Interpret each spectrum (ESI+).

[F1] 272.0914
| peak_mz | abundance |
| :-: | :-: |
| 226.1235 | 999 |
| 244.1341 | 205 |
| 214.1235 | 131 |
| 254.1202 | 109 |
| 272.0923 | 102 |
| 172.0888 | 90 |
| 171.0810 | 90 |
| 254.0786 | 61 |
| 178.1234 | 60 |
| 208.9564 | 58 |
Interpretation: Likely calcium adduct ion: CaC9H18N3O4+. Eluted at 702 s.

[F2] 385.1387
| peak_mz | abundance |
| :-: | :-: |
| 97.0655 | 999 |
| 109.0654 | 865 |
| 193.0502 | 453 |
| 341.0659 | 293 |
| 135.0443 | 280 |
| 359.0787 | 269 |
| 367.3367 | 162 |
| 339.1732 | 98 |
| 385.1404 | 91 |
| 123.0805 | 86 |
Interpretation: Low-mass fragments fit 109.0654 C7H9O+, 97.0655 C6H9O+. Tentative formulas, best first: C20H21N2O6+ (score 0.32, explains 68%). Eluted at 702 s.

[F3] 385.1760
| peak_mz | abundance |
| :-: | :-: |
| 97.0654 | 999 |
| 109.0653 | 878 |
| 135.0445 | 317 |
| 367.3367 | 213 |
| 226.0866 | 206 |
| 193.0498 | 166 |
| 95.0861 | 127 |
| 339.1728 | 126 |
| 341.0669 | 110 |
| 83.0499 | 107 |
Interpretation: Neutral losses: CH2O2 to 339.1728. Tentative formulas, best first: C21H25N2O5+ (score 0.72, explains 76%). If right, neutral C21H24N2O5, [M+H]+. If C21H25N2O5+: main product ions: 339.1728 C20H23N2O3+, 226.0866 C14H12NO2+, 193.0498 C10H9O4+, 135.0445 C8H7O2+, 109.0653 C7H9O+, 97.0654 C6H9O+, 95.0861 C7H11+, 83.0499 C5H7O+. Eluted at 704 s.

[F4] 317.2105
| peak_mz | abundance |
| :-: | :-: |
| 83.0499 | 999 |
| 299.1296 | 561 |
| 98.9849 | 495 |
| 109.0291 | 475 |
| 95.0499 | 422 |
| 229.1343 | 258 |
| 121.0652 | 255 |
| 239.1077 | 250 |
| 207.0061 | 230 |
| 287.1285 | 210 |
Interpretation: Likely formula C20H28O3 ([M+H]+, ion C20H29O3+). Some main peaks are unassigned, so the spectrum may be mixed. Eluted at 704 s.

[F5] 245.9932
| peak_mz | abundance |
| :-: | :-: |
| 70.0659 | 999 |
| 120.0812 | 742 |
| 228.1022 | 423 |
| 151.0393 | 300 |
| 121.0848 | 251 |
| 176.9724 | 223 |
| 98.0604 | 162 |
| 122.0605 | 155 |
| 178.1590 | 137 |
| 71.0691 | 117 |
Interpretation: Unknown. Eluted at 704 s.

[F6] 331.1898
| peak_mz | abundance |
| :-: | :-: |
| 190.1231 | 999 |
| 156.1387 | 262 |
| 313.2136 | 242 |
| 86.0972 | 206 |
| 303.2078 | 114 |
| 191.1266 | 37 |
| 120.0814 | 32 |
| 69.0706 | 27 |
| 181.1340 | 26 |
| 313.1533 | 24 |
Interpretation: Low-mass fragments fit 156.1387 C9H18NO+, 86.0972 C5H12N+. Often a marker: 86.0972 (leucine or isoleucine immonium); isomers are possible. Eluted at 705 s.

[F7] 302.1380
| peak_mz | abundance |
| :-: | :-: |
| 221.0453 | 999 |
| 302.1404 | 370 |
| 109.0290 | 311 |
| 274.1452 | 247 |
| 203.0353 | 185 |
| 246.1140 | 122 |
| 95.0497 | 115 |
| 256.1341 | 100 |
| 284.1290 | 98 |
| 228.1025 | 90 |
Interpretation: Ion formula probably C17H20NO4+. Eluted at 705 s.
Assigned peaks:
  m/z 302.1404 precursor
  m/z 284.1290 C17H18NO3+
  m/z 274.1452 C16H20NO3+
  m/z 256.1341 C16H18NO2+
  m/z 246.1140 C14H16NO3+
  m/z 228.1025 C14H14NO2+
  m/z 203.0353 C11H7O4+
  m/z 109.0290 C6H5O2+
  m/z 95.0497 C6H7O+

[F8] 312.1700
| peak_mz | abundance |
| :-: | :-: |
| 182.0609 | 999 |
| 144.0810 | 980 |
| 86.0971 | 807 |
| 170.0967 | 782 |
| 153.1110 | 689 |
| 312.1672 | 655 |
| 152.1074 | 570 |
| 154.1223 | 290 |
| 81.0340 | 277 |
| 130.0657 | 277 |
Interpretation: Tentative formulas, best first: C18H22N3O2+ (score 0.67, explains 65%). If right, neutral C18H21N3O2, [M+H]+. If C18H22N3O2+: fragments: 182.0609 C12H8NO+, 170.0967 C12H12N+, 152.1074 C9H14NO+, 144.0810 C10H10N+, 130.0657 C9H8N+, 86.0971 C5H12N+, 81.0340 C5H5O+. Eluted at 705 s.

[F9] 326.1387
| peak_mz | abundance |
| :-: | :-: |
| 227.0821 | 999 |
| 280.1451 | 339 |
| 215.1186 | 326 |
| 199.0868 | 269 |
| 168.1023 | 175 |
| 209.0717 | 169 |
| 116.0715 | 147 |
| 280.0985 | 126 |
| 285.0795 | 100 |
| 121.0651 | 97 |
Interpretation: Neutral losses: C2H6O to 280.0985. Low-mass fragments fit 121.0651 C8H9O+, 116.0715 C5H10NO2+. Eluted at 705 s.

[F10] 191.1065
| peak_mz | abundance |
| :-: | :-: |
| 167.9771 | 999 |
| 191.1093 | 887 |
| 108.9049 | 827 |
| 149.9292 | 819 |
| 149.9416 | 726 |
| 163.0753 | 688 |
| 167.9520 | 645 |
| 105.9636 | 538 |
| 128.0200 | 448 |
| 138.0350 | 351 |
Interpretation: Neutral losses: C2H4 to 163.0753. Eluted at 706 s.

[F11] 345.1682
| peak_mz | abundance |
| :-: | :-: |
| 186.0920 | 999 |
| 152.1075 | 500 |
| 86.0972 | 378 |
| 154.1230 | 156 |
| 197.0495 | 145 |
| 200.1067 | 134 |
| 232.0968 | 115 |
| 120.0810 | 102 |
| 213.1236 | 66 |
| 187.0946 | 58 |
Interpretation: Low-mass fragments fit 154.1230 C9H16NO+, 152.1075 C9H14NO+, 120.0810 C8H10N+, 86.0972 C5H12N+. Often a marker: 86.0972 (leucine or isoleucine immonium); isomers are possible. Eluted at 706 s.

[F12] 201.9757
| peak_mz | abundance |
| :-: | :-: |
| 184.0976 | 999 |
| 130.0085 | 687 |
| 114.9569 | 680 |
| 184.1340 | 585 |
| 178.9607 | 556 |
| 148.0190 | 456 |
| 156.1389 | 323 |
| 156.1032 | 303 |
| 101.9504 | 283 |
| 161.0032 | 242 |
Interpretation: No confident match or formula. Eluted at 707 s.

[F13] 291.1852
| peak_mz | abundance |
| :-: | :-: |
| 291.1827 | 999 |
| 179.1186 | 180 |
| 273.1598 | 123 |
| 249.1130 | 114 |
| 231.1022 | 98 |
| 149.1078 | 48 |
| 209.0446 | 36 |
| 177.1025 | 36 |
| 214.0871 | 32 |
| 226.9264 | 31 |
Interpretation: Low-mass fragments fit 149.1078 C9H13N2+. Eluted at 708 s.

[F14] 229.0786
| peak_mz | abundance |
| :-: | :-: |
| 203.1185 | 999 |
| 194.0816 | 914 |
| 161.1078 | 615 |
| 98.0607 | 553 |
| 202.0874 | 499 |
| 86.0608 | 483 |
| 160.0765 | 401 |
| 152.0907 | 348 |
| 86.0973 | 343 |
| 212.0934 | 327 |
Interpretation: Low-mass fragments fit 98.0607 C5H8NO+, 86.0608 C4H8NO+. Eluted at 708 s.

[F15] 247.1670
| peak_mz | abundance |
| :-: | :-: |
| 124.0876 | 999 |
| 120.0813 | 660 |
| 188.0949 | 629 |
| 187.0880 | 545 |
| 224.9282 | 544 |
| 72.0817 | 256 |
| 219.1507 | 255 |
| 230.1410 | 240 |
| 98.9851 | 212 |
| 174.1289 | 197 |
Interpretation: The ion at 124.0876 would be the monomer if this is a proton-bound dimer. Neutral losses: NH3 to 230.1410, C3H9N to 188.0949. Low-mass fragments fit 124.0876 C6H10N3+, 72.0817 C4H10N+. Eluted at 710 s.

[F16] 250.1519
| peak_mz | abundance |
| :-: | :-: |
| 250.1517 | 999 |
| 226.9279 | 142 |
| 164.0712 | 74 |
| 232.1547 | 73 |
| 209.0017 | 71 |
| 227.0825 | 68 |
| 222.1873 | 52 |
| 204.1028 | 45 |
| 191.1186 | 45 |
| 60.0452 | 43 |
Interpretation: Low-mass fragments fit 60.0452 C2H6NO+. Eluted at 711 s.

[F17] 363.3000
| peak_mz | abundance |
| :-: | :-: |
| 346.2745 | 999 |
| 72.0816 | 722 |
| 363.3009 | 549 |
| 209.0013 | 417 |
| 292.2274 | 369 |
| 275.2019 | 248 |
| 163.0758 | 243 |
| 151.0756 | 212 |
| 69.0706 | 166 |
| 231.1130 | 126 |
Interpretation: Likely formula C22H38N2O2 ([M+H]+, ion C22H39N2O2+). Eluted at 712 s.
Assigned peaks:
  m/z 363.3009 precursor
  m/z 346.2745 C22H36NO2+
  m/z 292.2274 C18H30NO2+
  m/z 275.2019 C18H27O2+
  m/z 163.0758 C10H11O2+
  m/z 151.0756 C9H11O2+
  m/z 72.0816 C4H10N+
  m/z 69.0706 C5H9+

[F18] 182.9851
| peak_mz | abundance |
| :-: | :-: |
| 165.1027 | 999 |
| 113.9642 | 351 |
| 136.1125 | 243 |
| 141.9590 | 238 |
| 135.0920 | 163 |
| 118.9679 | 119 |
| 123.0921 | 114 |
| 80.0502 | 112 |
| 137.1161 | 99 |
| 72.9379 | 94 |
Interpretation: No annotation. Eluted at 713 s.

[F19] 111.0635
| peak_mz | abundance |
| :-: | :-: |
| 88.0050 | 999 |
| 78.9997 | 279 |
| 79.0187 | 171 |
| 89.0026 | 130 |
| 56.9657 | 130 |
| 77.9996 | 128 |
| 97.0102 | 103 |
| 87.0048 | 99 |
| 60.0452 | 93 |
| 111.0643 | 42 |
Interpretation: No annotation. Eluted at 716 s.

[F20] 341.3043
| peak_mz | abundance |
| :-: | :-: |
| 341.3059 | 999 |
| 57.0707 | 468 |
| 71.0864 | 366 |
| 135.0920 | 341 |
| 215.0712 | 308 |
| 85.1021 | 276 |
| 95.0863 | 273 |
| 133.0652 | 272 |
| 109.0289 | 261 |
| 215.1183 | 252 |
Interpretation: Low-mass fragments fit 135.0920 C8H11N2+, 109.0289 C6H5O2+, 95.0863 C7H11+, 85.1021 C6H13+, 71.0864 C5H11+, 57.0707 C4H9+. Eluted at 716 s.

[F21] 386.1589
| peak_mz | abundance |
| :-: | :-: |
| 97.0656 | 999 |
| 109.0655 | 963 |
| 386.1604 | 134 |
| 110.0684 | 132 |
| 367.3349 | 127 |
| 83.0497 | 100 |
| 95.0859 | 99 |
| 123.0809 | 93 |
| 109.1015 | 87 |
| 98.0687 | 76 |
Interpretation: Tentative formulas, best first: C21H24NO6+ (score 0.86, explains 65%). If right, neutral C21H23NO6, [M+H]+. If C21H24NO6+: main product ions: 123.0809 C8H11O+, 109.1015 C8H13+, 109.0655 C7H9O+, 97.0656 C6H9O+, 95.0859 C7H11+, 83.0497 C5H7O+. Eluted at 717 s.

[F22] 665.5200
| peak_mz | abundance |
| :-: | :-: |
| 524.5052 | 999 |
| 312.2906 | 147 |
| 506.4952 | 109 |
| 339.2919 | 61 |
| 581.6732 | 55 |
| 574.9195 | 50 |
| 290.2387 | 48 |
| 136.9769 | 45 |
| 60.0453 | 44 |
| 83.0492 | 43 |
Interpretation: Neutral losses: C2H8NO4P to 524.5052. Tentative formulas, best first: C35H74N2O7P+ (score 0.11, explains 73%). Eluted at 718 s.

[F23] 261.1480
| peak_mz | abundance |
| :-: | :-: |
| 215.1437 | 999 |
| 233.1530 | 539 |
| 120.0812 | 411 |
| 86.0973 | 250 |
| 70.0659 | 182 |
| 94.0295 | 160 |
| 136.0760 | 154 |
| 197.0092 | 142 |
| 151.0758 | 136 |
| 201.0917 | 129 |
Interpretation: Neutral losses: CH2O2 to 215.1437. Low-mass fragments fit 86.0973 C5H12N+, 70.0659 C4H8N+. Often a marker: 86.0973 (leucine or isoleucine immonium), 70.0659 (proline immonium); isomers are possible. Eluted at 718 s.

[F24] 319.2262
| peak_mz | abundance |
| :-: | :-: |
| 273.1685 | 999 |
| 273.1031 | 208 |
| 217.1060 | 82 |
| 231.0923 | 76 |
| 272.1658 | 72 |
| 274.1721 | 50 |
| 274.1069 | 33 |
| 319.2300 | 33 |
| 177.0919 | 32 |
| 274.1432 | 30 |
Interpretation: The ion is C20H31O3+. This scan alone may not settle the call. Some main peaks are unassigned, so the spectrum may be mixed. Eluted at 719 s.

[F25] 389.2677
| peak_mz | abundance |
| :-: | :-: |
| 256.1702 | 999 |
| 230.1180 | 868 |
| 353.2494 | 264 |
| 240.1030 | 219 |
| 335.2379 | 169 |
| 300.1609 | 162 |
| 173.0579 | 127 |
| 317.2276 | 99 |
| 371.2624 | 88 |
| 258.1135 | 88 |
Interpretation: Ion formula probably C24H37O4+. Some main peaks are unassigned, so the spectrum may be mixed. Eluted at 720 s.

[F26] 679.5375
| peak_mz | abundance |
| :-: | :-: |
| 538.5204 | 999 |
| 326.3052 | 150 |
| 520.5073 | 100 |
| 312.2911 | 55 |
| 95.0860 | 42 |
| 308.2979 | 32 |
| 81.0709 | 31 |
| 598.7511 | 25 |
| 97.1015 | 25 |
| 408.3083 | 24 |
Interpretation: Probably PE-Cer 34:0;O3, C36H75N2O7P, as [M+H]+. Eluted at 720 s.
Assigned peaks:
  m/z 538.5204 C34H68NO3+
  m/z 312.2911 C19H38NO2+
  m/z 95.0860 C7H11+

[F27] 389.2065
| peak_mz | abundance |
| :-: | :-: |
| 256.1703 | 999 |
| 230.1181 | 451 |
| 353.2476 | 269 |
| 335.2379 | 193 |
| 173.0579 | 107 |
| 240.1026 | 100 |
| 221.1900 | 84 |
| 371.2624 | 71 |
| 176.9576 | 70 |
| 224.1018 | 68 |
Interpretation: Tentative formulas, best first: C21H29N2O5+ (score 0.33, explains 57%). Eluted at 721 s.

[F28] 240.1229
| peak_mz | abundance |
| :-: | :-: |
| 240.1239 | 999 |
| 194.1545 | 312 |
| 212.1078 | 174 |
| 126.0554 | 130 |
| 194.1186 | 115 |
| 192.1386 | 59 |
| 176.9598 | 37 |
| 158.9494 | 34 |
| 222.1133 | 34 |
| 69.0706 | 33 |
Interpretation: Ion formula probably C12H18NO4+. Eluted at 721 s.

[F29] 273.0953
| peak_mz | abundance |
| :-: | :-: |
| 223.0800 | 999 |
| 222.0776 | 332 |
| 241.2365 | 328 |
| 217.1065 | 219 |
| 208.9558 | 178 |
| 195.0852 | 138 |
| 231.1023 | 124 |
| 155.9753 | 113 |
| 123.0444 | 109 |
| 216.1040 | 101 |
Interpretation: Low-mass fragments fit 123.0444 C7H7O2+. Eluted at 723 s.

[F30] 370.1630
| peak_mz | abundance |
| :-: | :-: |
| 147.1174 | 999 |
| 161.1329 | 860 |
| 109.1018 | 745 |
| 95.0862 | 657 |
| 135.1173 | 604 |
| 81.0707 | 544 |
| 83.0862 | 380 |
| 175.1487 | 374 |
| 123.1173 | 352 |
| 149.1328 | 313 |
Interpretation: Low-mass fragments fit 161.1329 C12H17+, 149.1328 C11H17+, 147.1174 C11H15+, 135.1173 C10H15+, 123.1173 C9H15+, 109.1018 C8H13+, 95.0862 C7H11+, 83.0862 C6H11+, 81.0707 C6H9+. Eluted at 723 s.

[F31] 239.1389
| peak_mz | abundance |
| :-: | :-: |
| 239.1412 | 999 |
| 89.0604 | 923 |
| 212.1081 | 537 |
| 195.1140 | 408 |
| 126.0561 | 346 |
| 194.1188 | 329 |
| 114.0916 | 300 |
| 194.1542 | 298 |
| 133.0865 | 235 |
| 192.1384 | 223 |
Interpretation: Ion formula probably C12H19N2O3+. Eluted at 723 s.
Assigned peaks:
  m/z 239.1412 precursor
  m/z 195.1140 C10H15N2O2+
  m/z 194.1188 C11H16NO2+
  m/z 126.0561 C6H8NO2+
  m/z 114.0916 C6H12NO+
Structure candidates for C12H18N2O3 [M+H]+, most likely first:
  Nealbarbital, C=CCC1(CC(C)(C)C)C(=O)NC(=O)NC1=O (19%)
  Secobarbital, C=CCC1(C(C)CCC)C(O)=NC(=O)N=C1O (9%)
  C=CCC1(C(C)CC)C(=O)NC(=O)N(C)C1=O (6%)
  not listed (66%)

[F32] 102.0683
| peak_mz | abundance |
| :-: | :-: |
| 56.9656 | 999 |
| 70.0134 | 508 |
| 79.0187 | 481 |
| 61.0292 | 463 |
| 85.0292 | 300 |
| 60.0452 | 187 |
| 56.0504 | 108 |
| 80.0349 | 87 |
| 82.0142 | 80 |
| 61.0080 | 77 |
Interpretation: Low-mass fragments fit 61.0292 C2H5O2+, 60.0452 C2H6NO+. Eluted at 723 s.

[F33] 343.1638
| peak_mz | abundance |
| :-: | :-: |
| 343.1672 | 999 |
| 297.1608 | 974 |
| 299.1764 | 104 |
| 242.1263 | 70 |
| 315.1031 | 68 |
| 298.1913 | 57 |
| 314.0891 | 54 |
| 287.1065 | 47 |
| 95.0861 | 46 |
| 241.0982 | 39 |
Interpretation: Neutral losses: CO2 to 299.1764, CH2O2 to 297.1608. Tentative formulas, best first: C19H23N2O4+ (score 0.56, explains 70%). If right, neutral C19H22N2O4, [M+H]+. If C19H23N2O4+: assigned ions: 299.1764 C18H23N2O2+, 297.1608 C18H21N2O2+, 95.0861 C7H11+. Eluted at 724 s.

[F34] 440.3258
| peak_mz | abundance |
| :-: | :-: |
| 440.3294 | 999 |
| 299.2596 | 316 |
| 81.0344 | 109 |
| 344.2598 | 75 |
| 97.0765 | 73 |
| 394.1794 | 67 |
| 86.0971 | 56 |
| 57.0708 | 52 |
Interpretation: Low-mass fragments fit 97.0765 C5H9N2+, 86.0971 C5H12N+, 81.0344 C5H5O+. Often a marker: 86.0971 (leucine or isoleucine immonium); isomers are possible. Eluted at 724 s.

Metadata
Source given for the study: cereal vinegar sediment (food)
MS platform: Q Exactive HF-X
Study design: Untargeted LC-MS/MS profiling of the metabolite composition of cereal vinegar sediment, a precipitate from traditional grain vinegar. Runs are replicate extracts of the same sediment in positive mode; the hepatoprotective mouse study is not part of these runs.
Preparation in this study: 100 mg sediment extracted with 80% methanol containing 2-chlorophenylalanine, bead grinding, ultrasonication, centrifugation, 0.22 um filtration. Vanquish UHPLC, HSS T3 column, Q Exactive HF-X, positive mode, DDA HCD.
Sample: method: positive mode, HSS T3, Q Exactive HF-X; material: cereal vinegar sediment; extract: 80% methanol
Title: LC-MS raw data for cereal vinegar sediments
